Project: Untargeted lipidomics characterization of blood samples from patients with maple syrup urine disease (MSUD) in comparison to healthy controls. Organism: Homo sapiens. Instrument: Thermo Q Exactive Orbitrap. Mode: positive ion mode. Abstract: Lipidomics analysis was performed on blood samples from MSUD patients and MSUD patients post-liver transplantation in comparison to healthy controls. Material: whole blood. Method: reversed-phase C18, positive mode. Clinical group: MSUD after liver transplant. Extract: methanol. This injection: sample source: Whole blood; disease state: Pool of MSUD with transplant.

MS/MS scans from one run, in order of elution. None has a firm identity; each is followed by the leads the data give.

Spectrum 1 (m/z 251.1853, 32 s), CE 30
HIGH, over 33%: m/z 59.050 [C3H7O+] 172.143
MID, 8 to 33%: m/z 50.032 203.811
-> [M+H]+ of C12H26O5; best candidate, uncertain: Tetrapropylene glycol, CC(O)COC(C)COC(C)COC(C)CO. Likely class: Organooxygen compounds. This scan alone may not settle the call. Confidence 0.63. The spectrum may be mixed.
Ranked candidates for C12H26O5 [M+H]+: Tetrapropylene glycol, CC(O)COC(C)COC(C)COC(C)CO: 0.63; CC(O)COC(C)COCC(C)OCC(C)O: 0.03; other: 0.34

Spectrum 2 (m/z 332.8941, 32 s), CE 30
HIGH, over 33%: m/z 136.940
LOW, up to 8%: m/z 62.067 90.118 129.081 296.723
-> Likely inorganic or metal-containing ion. Confidence 0.65.

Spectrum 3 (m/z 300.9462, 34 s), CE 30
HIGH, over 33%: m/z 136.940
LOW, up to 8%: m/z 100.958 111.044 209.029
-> Likely inorganic or metal-containing ion. Confidence 0.65.

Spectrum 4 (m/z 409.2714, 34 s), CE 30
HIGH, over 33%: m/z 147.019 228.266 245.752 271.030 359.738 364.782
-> Best ion formula, uncertain: C22H42KO4+. This ion alone may not settle the call. Some main peaks are unassigned, so the spectrum may be mixed.

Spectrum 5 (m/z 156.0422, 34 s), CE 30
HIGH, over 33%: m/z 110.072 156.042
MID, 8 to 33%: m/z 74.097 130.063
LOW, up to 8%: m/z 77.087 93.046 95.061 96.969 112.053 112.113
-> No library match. No confident formula.

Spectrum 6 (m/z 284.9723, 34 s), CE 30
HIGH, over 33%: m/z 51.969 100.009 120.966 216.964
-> Likely inorganic or metal-containing ion. Confidence 0.65.

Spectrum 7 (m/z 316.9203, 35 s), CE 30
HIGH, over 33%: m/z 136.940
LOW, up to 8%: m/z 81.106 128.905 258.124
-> Likely inorganic or metal-containing ion. Confidence 0.65.

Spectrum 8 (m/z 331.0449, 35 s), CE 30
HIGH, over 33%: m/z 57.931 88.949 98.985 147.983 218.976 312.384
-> Likely inorganic or metal-containing ion. Confidence 0.65.

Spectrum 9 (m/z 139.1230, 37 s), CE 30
HIGH, over 33%: m/z 139.123 [C8H15N2+ (precursor)]
LOW, up to 8%: m/z 63.964 83.061 [C4H7N2+ (C4H8 lost)] 109.076 [C6H9N2+ (C2H6 lost)] 110.085
-> Likely formula C8H14N2 ([M+H]+, ion C8H15N2+). Confidence 0.81.

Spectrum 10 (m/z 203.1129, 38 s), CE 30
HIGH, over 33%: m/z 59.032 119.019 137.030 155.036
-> Likely magnesium adduct ion: MgC8H19O4+. This scan alone may not settle the call. Confidence 0.78. The spectrum may be mixed.

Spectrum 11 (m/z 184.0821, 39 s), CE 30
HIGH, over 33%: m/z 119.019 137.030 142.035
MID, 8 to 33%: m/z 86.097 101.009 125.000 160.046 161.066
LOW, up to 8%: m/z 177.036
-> Likely magnesium adduct ion: MgC7H14NO3+. Confidence 0.67.

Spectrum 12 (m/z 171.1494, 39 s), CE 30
HIGH, over 33%: m/z 89.072 [C3H9N2O+ (C6H10 lost)] 171.149 [C9H19N2O+ (precursor)]
MID, 8 to 33%: m/z 72.045 [C3H6NO+ (C6H13N lost)] 83.086 [C6H11+ (C3H8N2O lost)]
LOW, up to 8%: m/z 55.055 [C4H7+] 80.913 84.045 [C4H6NO+ (C5H13N lost)] 130.159
-> Likely formula C9H18N2O ([M+H]+, ion C9H19N2O+). Confidence 0.90.
Ranked candidates for C9H18N2O [M+H]+: 3-Cyclohexyl-1,1-dimethylurea, CN(C)C(=O)NC1CCCCC1: 0.28; other: 0.72

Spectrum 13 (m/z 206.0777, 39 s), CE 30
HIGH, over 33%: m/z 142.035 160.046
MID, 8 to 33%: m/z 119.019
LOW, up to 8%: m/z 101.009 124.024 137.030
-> Likely magnesium adduct ion: MgC8H12N3O2+. Confidence 0.63.

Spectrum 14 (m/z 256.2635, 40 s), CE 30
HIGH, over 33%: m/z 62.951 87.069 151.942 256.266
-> Best ion formula, uncertain: C16H34NO+. The spectrum may be mixed.

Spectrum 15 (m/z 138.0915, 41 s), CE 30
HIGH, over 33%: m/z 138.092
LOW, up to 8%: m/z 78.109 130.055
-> Best ion formula, uncertain: C8H12NO+. This scan alone may not settle the call.

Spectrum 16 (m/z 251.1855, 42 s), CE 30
HIGH, over 33%: m/z 59.050 [C3H7O+]
MID, 8 to 33%: m/z 98.985 101.856 117.092 [C6H13O2+] 121.906 199.760 238.754
-> Best ion formula, uncertain: C12H27O5+. This scan alone may not settle the call. Confidence 0.86. The spectrum may be mixed.
Ranked candidates for C12H26O5 [M+H]+: Tetrapropylene glycol, CC(O)COC(C)COC(C)COC(C)CO: 0.34; CC(O)COC(C)COCC(C)OCC(C)O: 0.05; other: 0.61

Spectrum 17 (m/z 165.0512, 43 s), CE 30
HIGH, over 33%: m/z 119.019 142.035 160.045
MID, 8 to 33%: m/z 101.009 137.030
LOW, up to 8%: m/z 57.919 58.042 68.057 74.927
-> Likely magnesium adduct ion: MgC6H9N2O2+. Confidence 0.76.

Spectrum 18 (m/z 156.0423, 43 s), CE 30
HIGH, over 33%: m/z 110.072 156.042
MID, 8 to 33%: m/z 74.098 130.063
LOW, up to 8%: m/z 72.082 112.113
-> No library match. No confident formula. By mass alone: 72.082 C4H10N+.

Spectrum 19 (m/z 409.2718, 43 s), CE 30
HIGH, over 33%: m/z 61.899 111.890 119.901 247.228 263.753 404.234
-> The ion is C22H42KO4+. This ion alone may not settle the call. Some main peaks are unassigned, so the spectrum may be mixed.

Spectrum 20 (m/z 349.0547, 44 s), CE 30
HIGH, over 33%: m/z 137.046
MID, 8 to 33%: m/z 97.029 [C5H5O2+]
LOW, up to 8%: m/z 58.909 175.952 340.354
-> [M+H]+ of C10H13N4O8P, probably Inosine-5'-monophosphate, O=c1nc[nH]c2c1ncn2C1OC(COP(=O)(O)O)C(O)C1O. Likely class: Purine nucleotides. Confidence 0.88.
Ranked candidates for C10H13N4O8P [M+H]+: Inosine-5'-monophosphate, O=c1nc[nH]c2c1ncn2C1OC(COP(=O)(O)O)C(O)C1O: 0.88; other: 0.12

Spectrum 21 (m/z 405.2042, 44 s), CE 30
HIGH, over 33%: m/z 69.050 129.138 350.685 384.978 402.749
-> Best ion formula, uncertain: C21H34KO5+. This ion alone may not settle the call. Some main peaks are unassigned, so the spectrum may be mixed.

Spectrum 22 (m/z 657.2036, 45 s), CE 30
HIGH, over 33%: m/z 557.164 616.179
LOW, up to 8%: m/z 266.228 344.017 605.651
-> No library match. Candidate ion formulas, none certain: C37H32F3N2O4S+ (90% of fragment height).

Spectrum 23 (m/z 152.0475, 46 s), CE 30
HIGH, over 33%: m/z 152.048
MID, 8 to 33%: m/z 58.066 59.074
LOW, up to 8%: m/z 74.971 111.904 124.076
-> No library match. No confident formula. By mass alone: 58.066 C3H8N+.

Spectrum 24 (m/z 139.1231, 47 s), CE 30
HIGH, over 33%: m/z 139.123 [C8H15N2+ (precursor)]
LOW, up to 8%: m/z 68.934 83.061 [C4H7N2+ (C4H8 lost)] 109.077 [C6H9N2+ (C2H6 lost)] 110.085
-> Likely formula C8H14N2 ([M+H]+, ion C8H15N2+). Confidence 0.81.

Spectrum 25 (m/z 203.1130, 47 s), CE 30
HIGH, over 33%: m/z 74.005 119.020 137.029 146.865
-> Likely magnesium adduct ion: MgC8H19O4+. This scan alone may not settle the call. Confidence 0.78. The spectrum may be mixed.

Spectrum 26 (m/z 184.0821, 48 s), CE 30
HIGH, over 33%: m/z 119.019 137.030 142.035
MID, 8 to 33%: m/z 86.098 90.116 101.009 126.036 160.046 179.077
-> Likely magnesium adduct ion: MgC7H14NO3+. Confidence 0.67.

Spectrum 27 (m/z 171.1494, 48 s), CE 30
HIGH, over 33%: m/z 89.072 [C3H9N2O+ (C6H10 lost)] 171.149 [C9H19N2O+ (precursor)]
MID, 8 to 33%: m/z 72.045 [C3H6NO+ (C6H13N lost)]
LOW, up to 8%: m/z 52.969 55.055 [C4H7+] 67.060 83.086 [C6H11+ (C3H8N2O lost)]
-> Likely formula C9H18N2O ([M+H]+, ion C9H19N2O+). Confidence 0.90.
Ranked candidates for C9H18N2O [M+H]+: 3-Cyclohexyl-1,1-dimethylurea, CN(C)C(=O)NC1CCCCC1: 0.28; other: 0.72

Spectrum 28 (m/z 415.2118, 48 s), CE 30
HIGH, over 33%: m/z 119.086 [C9H11+]
MID, 8 to 33%: m/z 133.065 [C9H9O+]
LOW, up to 8%: m/z 136.108 147.108 165.898 171.999 266.952 346.249
-> Best ion formula, uncertain: C24H31O6+. Confidence 0.50.
Ranked candidates for C24H30O6 [M+H]+: Dimethyldibenzylidene sorbitol, Cc1ccc(C2OC3COC(c4ccc(C)c(C)c4)OC3C(C(O)CO)O2)cc1C: 0.17; CCc1ccc(C2OC3COC(c4ccc(CC)cc4)OC3C(C(O)CO)O2)cc1: 0.07; other: 0.76

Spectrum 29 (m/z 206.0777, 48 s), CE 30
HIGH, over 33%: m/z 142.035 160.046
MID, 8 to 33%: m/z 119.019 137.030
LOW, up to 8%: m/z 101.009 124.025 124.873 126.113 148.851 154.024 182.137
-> Likely magnesium adduct ion: MgC8H12N3O2+. Confidence 0.63.
